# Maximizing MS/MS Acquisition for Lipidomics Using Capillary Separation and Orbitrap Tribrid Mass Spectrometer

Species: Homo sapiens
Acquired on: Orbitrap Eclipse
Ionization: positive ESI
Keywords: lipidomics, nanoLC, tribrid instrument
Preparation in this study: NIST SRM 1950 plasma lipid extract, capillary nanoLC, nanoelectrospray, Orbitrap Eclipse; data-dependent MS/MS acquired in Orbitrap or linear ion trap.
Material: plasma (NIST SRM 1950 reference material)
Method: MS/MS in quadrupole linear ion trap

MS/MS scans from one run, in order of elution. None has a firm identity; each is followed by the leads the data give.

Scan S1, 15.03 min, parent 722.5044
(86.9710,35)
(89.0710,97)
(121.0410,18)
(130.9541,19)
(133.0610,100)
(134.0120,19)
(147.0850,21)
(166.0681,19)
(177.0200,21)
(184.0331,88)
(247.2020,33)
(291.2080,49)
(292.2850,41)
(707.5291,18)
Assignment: The ion is C37H72NO12+. This scan alone may not settle the call. Much of the strong signal is not assigned to this ion.

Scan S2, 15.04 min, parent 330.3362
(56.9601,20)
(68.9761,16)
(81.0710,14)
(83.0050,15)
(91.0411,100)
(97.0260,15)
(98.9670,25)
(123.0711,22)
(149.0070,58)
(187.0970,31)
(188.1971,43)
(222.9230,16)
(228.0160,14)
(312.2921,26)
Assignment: Ion formula probably C20H44NO2+.

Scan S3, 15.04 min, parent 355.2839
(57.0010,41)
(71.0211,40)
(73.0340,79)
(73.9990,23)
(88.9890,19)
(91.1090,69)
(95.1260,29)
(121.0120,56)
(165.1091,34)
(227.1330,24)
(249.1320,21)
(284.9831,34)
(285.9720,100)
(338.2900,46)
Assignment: Ion formula probably C21H39O4+. This scan alone may not settle the call. Much of the strong signal is not assigned to this ion.

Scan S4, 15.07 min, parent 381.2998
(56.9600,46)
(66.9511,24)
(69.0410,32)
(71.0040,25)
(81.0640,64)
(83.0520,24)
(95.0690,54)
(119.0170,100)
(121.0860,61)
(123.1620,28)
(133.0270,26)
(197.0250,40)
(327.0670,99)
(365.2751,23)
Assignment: Ion formula probably C23H41O4+. Another ion of the same compound would help confirm this. Much of the strong signal is not assigned to this ion.

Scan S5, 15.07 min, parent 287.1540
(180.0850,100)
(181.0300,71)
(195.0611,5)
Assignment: Ion formula probably C20H19N2+. This scan alone may not settle the call. Much of the strong signal is not assigned to this ion.

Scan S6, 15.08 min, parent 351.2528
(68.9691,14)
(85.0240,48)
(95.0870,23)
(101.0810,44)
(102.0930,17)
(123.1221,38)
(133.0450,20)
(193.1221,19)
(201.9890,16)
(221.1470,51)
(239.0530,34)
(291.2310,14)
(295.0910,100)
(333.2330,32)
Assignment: Ion formula probably C21H35O4+. Much of the strong signal is not assigned to this ion.

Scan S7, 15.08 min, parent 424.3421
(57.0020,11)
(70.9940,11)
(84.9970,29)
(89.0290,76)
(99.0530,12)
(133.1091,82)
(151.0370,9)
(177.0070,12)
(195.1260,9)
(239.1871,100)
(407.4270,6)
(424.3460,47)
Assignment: The ion is C25H46NO4+. Class: Fatty Acyls. This scan alone may not settle the call.

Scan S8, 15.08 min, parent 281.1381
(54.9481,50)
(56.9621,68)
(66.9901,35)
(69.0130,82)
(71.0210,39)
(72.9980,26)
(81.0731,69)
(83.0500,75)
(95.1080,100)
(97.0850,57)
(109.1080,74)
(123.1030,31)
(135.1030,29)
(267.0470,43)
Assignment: No formula scored well. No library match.

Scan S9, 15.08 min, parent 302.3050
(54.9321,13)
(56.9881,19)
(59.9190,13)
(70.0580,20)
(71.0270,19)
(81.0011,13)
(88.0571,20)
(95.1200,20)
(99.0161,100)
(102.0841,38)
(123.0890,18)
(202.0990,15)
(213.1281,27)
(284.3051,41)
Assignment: Ion formula probably C18H40NO2+. Much of the strong signal is not assigned to this ion.

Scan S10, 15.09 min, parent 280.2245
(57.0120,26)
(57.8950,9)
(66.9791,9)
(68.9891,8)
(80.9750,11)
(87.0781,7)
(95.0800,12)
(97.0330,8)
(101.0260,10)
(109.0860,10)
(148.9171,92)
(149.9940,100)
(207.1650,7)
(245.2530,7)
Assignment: Ion formula probably C15H31NNaO2+. Another ion of the same compound would help confirm this. Much of the strong signal is not assigned to this ion.

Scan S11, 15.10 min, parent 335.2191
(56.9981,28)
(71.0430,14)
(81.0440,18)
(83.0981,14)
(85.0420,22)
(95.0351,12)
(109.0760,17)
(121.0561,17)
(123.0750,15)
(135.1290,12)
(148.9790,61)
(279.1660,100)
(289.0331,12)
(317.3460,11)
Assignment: No formula scored well. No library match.

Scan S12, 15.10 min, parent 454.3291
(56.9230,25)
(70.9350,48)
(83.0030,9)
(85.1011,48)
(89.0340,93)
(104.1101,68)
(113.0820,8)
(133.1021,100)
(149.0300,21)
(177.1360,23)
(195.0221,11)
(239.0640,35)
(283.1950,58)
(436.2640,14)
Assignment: No formula scored well. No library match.

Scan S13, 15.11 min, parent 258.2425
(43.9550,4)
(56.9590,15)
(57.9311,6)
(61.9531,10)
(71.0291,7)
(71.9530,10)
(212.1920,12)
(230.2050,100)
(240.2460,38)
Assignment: Ion formula probably C15H32NO2+. This scan alone may not settle the call. Much of the strong signal is not assigned to this ion.

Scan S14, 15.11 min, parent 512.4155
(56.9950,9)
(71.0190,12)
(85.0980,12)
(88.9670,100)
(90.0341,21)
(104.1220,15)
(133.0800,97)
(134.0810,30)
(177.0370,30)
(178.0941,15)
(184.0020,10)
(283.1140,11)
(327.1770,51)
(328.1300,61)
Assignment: The ion is C26H58NO8+. This scan alone may not settle the call. Much of the strong signal is not assigned to this ion.

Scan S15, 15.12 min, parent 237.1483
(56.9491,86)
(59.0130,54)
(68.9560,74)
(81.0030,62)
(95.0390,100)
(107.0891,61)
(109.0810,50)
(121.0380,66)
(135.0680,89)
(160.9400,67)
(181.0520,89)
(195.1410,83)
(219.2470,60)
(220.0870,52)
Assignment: No formula scored well. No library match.

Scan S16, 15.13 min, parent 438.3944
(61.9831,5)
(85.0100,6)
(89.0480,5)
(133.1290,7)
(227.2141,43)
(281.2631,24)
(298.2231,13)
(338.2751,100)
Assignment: Ion formula probably C27H52NO3+. This scan alone may not settle the call. Much of the strong signal is not assigned to this ion.

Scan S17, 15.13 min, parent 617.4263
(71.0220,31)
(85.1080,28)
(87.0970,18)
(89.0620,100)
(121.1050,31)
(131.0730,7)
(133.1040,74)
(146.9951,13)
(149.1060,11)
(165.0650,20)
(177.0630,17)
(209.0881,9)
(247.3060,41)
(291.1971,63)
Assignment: Ion formula probably C33H61O10+. This scan alone may not settle the call. Much of the strong signal is not assigned to this ion.

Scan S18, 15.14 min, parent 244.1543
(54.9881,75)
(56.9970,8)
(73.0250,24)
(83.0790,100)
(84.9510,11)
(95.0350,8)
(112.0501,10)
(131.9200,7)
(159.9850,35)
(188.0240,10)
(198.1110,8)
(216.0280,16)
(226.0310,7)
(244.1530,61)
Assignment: No formula scored well. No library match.

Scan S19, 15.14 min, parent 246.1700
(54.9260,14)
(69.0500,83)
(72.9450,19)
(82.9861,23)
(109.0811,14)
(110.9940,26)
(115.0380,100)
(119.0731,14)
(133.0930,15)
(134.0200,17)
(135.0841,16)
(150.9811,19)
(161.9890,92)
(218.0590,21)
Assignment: The ion is C12H24NO4+. Much of the strong signal is not assigned to this ion.

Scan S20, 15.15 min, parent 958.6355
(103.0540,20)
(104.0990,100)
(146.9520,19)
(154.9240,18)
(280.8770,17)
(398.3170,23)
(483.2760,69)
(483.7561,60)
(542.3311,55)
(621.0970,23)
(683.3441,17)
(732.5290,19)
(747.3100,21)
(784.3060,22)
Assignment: No formula scored well. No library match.

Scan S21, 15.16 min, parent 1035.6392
(86.0540,14)
(104.1021,84)
(146.9310,9)
(457.2390,84) <C21H38NaO9+>
(483.3080,100)
(516.3140,31)
(542.3350,30)
Assignment: Ion formula probably C58H92NaO14+.

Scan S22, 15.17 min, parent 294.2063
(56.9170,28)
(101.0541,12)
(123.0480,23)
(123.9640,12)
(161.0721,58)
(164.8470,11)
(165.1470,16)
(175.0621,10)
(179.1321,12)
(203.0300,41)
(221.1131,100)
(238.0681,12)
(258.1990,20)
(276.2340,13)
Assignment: Ion formula probably C17H28NO3+. Much of the strong signal is not assigned to this ion.

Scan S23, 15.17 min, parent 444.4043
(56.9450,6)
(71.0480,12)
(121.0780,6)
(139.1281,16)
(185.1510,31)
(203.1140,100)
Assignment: The ion is C26H54NO4+. This scan alone may not settle the call.

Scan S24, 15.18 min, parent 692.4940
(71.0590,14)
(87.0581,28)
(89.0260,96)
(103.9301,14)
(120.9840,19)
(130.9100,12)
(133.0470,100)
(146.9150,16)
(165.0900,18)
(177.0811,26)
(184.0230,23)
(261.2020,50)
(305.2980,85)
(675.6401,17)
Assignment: The ion is C36H70NO11+. This scan alone may not settle the call. Much of the strong signal is not assigned to this ion.

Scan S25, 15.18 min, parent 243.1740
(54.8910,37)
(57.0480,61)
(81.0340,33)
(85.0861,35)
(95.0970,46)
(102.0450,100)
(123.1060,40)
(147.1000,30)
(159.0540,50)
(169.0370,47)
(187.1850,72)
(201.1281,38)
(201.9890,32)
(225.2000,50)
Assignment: No formula scored well. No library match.

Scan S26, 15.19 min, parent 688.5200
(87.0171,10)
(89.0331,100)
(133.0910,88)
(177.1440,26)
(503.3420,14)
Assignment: Ion formula probably C34H74NO12+. This scan alone may not settle the call. Much of the strong signal is not assigned to this ion.

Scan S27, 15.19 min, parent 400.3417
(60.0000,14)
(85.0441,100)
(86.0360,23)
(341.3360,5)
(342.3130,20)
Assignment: Ion formula probably C23H46NO4+. This scan alone may not settle the call. Much of the strong signal is not assigned to this ion.

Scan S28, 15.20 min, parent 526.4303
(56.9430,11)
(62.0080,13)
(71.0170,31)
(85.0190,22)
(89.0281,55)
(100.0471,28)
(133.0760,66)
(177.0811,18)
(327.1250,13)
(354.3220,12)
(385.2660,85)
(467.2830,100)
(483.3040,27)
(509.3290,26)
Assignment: Ion formula probably C27H60NO8+. This scan alone may not settle the call. Much of the strong signal is not assigned to this ion.

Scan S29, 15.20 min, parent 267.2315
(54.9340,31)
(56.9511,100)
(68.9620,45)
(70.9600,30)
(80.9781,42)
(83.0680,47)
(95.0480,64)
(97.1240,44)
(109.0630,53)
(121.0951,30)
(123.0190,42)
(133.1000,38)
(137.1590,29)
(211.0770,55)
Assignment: No formula scored well. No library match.
